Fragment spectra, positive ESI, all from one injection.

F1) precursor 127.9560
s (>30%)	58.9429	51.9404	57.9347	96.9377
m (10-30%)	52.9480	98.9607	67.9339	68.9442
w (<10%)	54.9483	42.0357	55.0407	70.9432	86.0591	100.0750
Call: Reads as inorganic or metal-containing ion.

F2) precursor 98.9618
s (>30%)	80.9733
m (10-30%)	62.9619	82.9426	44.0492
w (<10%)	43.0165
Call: Reads as inorganic or metal-containing ion.

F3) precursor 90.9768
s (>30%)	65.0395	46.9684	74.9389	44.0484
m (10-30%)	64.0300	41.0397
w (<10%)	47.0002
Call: Unassigned.

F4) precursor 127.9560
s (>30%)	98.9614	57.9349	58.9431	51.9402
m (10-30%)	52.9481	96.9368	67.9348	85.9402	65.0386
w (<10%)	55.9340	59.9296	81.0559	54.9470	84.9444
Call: Reads as inorganic or metal-containing ion.

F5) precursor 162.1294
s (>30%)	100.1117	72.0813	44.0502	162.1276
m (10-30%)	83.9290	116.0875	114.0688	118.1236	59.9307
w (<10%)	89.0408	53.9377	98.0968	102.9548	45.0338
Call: Losses from the precursor: C2H6O to 116.0875. Fragments with one fitting formula: 100.1117 C6H14N+, 44.0502 C2H6N+.

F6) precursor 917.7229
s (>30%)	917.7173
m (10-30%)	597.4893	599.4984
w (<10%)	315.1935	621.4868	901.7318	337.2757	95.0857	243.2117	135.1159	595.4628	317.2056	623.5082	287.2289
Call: Fragments with one fitting formula: 95.0857 C7H11+.

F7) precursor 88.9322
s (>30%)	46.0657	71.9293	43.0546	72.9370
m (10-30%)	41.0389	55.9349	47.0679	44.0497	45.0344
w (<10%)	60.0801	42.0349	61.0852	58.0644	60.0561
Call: Reads as iron adduct ion (FeHO2+).

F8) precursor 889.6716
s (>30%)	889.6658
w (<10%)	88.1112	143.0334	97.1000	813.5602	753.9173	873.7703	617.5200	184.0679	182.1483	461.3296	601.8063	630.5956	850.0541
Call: Fragments with one fitting formula: 97.1000 C7H13+, 88.1112 C5H14N+.

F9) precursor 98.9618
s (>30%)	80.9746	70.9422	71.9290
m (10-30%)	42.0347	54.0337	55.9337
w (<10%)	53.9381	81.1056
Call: Reads as inorganic or metal-containing ion.

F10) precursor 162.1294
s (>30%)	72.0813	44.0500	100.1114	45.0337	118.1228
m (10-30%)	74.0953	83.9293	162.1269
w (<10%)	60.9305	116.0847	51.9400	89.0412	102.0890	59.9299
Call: Fragments with one fitting formula: 100.1114 C6H14N+, 74.0953 C4H12N+, 44.0500 C2H6N+.

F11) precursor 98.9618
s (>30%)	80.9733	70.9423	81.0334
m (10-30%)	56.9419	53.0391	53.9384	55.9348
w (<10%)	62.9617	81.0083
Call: Reads as inorganic or metal-containing ion.

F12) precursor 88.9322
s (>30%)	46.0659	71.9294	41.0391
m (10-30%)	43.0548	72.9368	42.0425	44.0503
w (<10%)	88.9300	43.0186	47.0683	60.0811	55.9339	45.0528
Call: Reads as iron adduct ion (FeHO2+).

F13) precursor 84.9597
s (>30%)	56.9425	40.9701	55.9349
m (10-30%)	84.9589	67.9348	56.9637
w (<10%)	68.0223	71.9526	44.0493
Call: Reads as inorganic or metal-containing ion.

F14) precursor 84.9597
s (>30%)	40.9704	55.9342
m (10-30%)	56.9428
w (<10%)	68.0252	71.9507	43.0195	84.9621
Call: Reads as inorganic or metal-containing ion.

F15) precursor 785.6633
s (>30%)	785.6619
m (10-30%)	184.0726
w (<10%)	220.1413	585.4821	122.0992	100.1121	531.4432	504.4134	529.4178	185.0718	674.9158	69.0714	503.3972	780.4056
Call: Fragments with one fitting formula: 100.1121 C6H14N+.

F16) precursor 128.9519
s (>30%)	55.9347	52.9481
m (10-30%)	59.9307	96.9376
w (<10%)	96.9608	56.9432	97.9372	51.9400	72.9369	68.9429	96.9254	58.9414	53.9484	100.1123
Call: Reads as inorganic or metal-containing ion.

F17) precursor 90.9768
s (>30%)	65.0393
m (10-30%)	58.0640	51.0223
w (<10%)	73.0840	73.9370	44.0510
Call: No annotation.

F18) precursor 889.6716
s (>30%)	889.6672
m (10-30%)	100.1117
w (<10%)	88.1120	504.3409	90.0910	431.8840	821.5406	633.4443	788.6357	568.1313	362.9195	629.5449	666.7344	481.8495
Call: Fragments with one fitting formula: 100.1117 C6H14N+, 90.0910 C4H12NO+, 88.1120 C5H14N+.

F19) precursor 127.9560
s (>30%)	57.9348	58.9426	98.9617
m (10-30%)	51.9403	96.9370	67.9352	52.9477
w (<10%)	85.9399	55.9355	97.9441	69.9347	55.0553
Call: Reads as inorganic or metal-containing ion.

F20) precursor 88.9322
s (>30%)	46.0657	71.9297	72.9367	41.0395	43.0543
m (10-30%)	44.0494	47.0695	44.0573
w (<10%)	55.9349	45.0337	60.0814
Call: Reads as iron adduct ion (FeHO2+).

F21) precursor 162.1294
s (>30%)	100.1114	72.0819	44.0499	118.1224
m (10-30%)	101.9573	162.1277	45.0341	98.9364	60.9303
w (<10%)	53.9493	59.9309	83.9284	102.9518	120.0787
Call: Fragments with one fitting formula: 100.1114 C6H14N+, 44.0499 C2H6N+.

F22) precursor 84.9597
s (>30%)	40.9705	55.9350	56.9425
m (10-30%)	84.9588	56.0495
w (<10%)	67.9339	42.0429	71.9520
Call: Reads as inorganic or metal-containing ion.

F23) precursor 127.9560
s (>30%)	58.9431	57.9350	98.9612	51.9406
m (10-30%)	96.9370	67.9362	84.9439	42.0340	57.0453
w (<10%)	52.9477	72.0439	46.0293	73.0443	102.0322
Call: Reads as inorganic or metal-containing ion.

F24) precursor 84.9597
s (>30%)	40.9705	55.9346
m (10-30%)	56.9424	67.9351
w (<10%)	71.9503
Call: Reads as inorganic or metal-containing ion.

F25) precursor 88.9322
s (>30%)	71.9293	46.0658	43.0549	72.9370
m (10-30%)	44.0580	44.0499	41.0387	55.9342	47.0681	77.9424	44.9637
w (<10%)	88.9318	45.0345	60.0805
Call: Reads as iron adduct ion (FeHO2+).

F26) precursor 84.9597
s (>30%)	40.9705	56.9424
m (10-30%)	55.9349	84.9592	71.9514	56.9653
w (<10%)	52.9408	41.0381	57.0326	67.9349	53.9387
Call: Reads as inorganic or metal-containing ion.

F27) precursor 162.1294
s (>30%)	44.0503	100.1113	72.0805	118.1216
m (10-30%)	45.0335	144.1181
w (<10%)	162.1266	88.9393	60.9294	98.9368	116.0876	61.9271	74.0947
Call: Losses from the precursor: H2O to 144.1181. Fragments with one fitting formula: 100.1113 C6H14N+, 72.0805 C4H10N+, 44.0503 C2H6N+.

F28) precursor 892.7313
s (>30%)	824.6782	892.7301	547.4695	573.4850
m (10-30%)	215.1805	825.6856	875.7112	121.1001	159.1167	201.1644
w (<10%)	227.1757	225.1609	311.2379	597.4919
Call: Fragments with one fitting formula: 159.1167 C12H15+.

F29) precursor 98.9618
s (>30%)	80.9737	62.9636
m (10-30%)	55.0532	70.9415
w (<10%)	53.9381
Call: Reads as inorganic or metal-containing ion.

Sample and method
Organism or sample type: Homo sapiens
Acquired on: 6545 Q-TOF LC/MS
Dataset: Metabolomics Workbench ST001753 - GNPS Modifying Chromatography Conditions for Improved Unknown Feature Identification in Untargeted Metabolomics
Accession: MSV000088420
